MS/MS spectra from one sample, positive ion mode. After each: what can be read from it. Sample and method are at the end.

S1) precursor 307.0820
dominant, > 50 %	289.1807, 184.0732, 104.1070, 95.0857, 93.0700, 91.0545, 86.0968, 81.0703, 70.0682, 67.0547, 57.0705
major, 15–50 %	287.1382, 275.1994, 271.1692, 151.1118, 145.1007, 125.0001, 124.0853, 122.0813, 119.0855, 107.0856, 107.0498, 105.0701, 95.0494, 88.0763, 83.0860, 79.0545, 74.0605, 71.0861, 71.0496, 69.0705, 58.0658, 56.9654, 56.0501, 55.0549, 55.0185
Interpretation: Fragments with one fitting formula: 122.0813 C4H12NO3+, 105.0701 C8H9+, 104.1070 C5H14NO+, 95.0857 C7H11+, 93.0700 C7H9+, 91.0545 C7H7+, 88.0763 C4H10NO+, 86.0968 C5H12N+, 83.0860 C6H11+, 81.0703 C6H9+, 79.0545 C6H7+, 74.0605 C3H8NO+, 71.0861 C5H11+, 69.0705 C5H9+, 67.0547 C5H7+, 58.0658 C3H8N+, 57.0705 C4H9+, 56.0501 C3H6N+, 55.0549 C4H7+, 55.0185 C3H3O+. Possible markers: 104.1070 (choline), 91.0545 (benzyl or tropylium). tR 5.6 min.

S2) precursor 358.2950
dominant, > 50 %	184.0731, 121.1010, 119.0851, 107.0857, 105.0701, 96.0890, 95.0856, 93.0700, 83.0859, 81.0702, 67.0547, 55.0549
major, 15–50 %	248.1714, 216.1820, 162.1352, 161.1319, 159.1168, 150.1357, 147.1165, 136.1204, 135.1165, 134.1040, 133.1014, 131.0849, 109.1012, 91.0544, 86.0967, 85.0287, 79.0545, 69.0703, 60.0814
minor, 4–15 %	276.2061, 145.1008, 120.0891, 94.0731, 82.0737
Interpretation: Tentative formulas, best first: C20H40NO4+ (score 0.67, explains 91%). If C20H40NO4+: main product ions: 161.1319 C12H17+, 159.1168 C12H15+, 147.1165 C11H15+, 145.1008 C11H13+, 135.1165 C10H15+, 133.1014 C10H13+, 131.0849 C10H11+, 121.1010 C9H13+, 119.0851 C9H11+, 109.1012 C8H13+, 107.0857 C8H11+, 105.0701 C8H9+, 95.0856 C7H11+, 93.0700 C7H9+, 91.0544 C7H7+, 86.0967 C5H12N+, 85.0287 C4H5O2+, 83.0859 C6H11+, 81.0702 C6H9+, 79.0545 C6H7+, 69.0703 C5H9+, 67.0547 C5H7+, 60.0814 C3H10N+, 55.0549 C4H7+. tR 5.6 min.

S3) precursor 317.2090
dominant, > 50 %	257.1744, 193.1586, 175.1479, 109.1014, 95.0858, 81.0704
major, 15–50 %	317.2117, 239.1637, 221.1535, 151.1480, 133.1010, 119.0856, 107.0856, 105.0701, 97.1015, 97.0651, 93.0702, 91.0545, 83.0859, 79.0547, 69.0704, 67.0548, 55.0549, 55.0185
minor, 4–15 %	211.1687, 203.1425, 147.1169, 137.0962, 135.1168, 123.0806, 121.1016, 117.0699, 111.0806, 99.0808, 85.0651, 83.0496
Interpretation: Ion C20H29O3+, likely [M+H]+ of C20H28O3; structure open. A better scan would help confirm this. tR 5.6 min.
Fragment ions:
  317.2117 C20H29O3+ (precursor)
  239.1637 C14H23O3+ (loss of C6H6)
  221.1535 C14H21O2+ (loss of C6H8O)
  211.1687 C13H23O2+ (loss of C7H6O)
  203.1425 C14H19O+ (loss of C6H10O2)
  193.1586 C13H21O+ (loss of C7H8O2)
  175.1479 C13H19+ (loss of C7H10O3)
  151.1480 C11H19+ (loss of C9H10O3)
  147.1169 C11H15+ (loss of C9H14O3)
  137.0962 C9H13O+ (loss of C11H16O2)
  135.1168 C10H15+ (loss of C10H14O3)
  133.1010 C10H13+ (loss of C10H16O3)
  123.0806 C8H11O+ (loss of C12H18O2)
  121.1016 C9H13+ (loss of C11H16O3)
  119.0856 C9H11+ (loss of C11H18O3)
  117.0699 C9H9+
  111.0806 C7H11O+
  109.1014 C8H13+
  107.0856 C8H11+
  105.0701 C8H9+
  99.0808 C6H11O+
  97.1015 C7H13+
  97.0651 C6H9O+
  95.0858 C7H11+
  93.0702 C7H9+
  91.0545 C7H7+
  85.0651 C5H9O+
  83.0859 C6H11+
  83.0496 C5H7O+
  81.0704 C6H9+
  79.0547 C6H7+
  69.0704 C5H9+
  67.0548 C5H7+
  55.0549 C4H7+
  55.0185 C3H3O+

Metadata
Organism: Papio
Mass spectrometer: Q Exactive
Preparation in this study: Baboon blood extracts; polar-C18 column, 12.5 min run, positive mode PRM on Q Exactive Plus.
Material: blood
Method: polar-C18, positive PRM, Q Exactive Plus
Study: Massive UTEP BB Pos PRM 04192019
